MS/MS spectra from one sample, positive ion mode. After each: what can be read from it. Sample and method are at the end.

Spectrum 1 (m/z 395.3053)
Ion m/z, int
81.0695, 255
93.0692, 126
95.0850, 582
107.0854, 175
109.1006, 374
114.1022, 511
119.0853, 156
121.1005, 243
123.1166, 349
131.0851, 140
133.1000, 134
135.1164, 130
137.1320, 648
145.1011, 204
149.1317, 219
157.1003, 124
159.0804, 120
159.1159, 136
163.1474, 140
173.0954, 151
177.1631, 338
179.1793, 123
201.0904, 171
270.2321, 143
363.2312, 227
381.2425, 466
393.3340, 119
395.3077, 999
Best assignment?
Small ions: 145.1011 C11H13+, 135.1164 C10H15+, 131.0851 C10H11+, 123.1166 C9H15+, 119.0853 C9H11+, 107.0854 C8H11+, 95.0850 C7H11+, 81.0695 C6H9+. Observed at 13.3 min.

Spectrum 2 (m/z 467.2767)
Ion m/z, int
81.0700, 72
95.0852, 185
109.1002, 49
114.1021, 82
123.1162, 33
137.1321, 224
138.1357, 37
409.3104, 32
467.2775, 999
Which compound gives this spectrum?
Ion formula probably C27H40NaO5+. This ion alone may not settle the call. Observed at 13.4 min.
Fragment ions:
81.0700 C6H9+
95.0852 C7H11+
109.1002 C8H13+
123.1162 C9H15+
467.2775 C27H40NaO5+ precursor

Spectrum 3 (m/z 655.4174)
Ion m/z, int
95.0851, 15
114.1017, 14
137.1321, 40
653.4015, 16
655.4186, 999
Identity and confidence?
Ion formula probably C37H60NaO8+. Observed at 13.4 min.
Fragment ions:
95.0851 C7H11+
655.4186 C37H60NaO8+ precursor

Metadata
Sample origin: Dictyonella (sponge)
Study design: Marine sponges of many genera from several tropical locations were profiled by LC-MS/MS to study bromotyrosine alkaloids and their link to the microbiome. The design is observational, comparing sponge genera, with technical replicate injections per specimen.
Setting: Solomon Islands
Method: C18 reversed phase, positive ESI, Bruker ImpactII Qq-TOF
Extract: dichloromethane-methanol (1:1)
Material: frozen sponge tissue
Data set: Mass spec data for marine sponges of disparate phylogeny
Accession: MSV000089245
